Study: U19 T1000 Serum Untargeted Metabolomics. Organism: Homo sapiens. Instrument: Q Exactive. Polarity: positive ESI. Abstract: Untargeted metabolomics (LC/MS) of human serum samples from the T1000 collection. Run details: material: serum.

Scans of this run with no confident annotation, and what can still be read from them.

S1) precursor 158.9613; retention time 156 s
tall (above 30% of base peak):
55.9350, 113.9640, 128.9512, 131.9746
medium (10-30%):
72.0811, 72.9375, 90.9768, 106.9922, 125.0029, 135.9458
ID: Reads as inorganic or metal-containing ion.

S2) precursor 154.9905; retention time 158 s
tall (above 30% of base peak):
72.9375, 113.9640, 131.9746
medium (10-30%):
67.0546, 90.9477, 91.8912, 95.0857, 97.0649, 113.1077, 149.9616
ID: Likely iron adduct ion: FeC4H7N2O+.

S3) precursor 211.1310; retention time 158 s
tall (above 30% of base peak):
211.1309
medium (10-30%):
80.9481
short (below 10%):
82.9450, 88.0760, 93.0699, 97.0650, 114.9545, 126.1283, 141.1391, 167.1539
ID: Ion formula probably C10H20NaO3+. A better scan would help confirm this.

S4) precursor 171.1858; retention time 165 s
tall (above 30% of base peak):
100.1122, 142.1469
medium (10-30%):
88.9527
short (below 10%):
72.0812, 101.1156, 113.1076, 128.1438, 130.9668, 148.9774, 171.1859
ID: Likely formula C10H22N2 ([M+H]+, ion C10H23N2+).
Peak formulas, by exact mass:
m/z 171.1859 precursor
m/z 128.1438 C8H18N+ loss of C2H5N
m/z 113.1076 C6H13N2+ loss of C4H10
m/z 100.1122 C6H14N+ loss of C4H9N
m/z 72.0812 C4H10N+ loss of C6H13N
Chance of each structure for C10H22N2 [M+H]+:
N,N,N',N'-tetraethylethene-1,2-diamine, CCN(C=CN(CC)CC)CC 0.17
other 0.83

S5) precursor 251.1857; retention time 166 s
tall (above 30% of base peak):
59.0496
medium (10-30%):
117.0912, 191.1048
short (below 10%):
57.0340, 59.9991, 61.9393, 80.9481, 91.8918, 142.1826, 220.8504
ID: [M+H]+ of C12H26O5; best candidate, uncertain: Tetrapropylene glycol, CC(O)COC(C)COC(C)COC(C)CO. Class: Organooxygen compounds.
Peak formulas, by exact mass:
m/z 117.0912 C6H13O2+ loss of C6H14O3
m/z 59.0496 C3H7O+ loss of C9H20O4
m/z 57.0340 C3H5O+ loss of C9H22O4
Chance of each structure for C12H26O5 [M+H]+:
Tetrapropylene glycol, CC(O)COC(C)COC(C)COC(C)CO 0.52
CC(O)COC(C)COCC(C)OCC(C)O 0.05
1-[2-[2-(2-hydroxypropoxy)propoxy]propoxy]propan-2-ol, CC(O)COCC(C)OCC(C)OCC(C)O 0.05
CC(O)COCC(C)OC(C)COCC(C)O 0.05
other 0.33

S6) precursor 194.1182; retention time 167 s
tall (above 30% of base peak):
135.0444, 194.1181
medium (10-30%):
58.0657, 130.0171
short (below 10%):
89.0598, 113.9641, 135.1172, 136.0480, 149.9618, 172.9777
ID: Ion formula probably C11H16NO2+.
Peak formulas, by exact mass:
m/z 194.1181 precursor
m/z 135.1172 C10H15+ loss of CHNO2
m/z 135.0444 C8H7O2+ loss of C3H9N
m/z 58.0657 C3H8N+ loss of C8H8O2
Chance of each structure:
(3-carboxyphenyl)methyl-trimethylazanium, C[N+](C)(C)Cc1cccc(C(=O)O)c1 as [M]+ 0.34
(4-carboxyphenyl)methyl-trimethylazanium, C[N+](C)(C)Cc1ccc(C(=O)O)cc1 as [M]+ 0.12
1,3-Benzodioxolylbutanamine, CCC(N)Cc1ccc2c(c1)OCO2 as [M+H]+ 0.05
other 0.49

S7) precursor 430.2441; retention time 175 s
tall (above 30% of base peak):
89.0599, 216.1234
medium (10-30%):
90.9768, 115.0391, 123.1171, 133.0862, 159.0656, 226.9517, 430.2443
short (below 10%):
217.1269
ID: [M+H]+ of C21H35NO8; best candidate, uncertain: COC(=O)CCC(=O)OCCN1C(C)(C)CC(OC(=O)CCC(=O)OC)CC1(C)C.
Peak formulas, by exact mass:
m/z 430.2443 precursor
m/z 216.1234 C10H18NO4+
m/z 159.0656 C7H11O4+
m/z 133.0862 C6H13O3+
m/z 123.1171 C9H15+
m/z 115.0391 C5H7O3+
m/z 89.0599 C4H9O2+
Chance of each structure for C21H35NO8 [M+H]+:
COC(=O)CCC(=O)OCCN1C(C)(C)CC(OC(=O)CCC(=O)OC)CC1(C)C 0.66
other 0.34

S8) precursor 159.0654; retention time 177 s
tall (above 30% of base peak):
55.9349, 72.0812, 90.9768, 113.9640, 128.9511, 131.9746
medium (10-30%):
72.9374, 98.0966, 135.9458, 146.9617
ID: Ion formula C7H11O4+; adduct and structure open. A better scan would help confirm this. Some main peaks are unassigned, so the spectrum may be mixed.
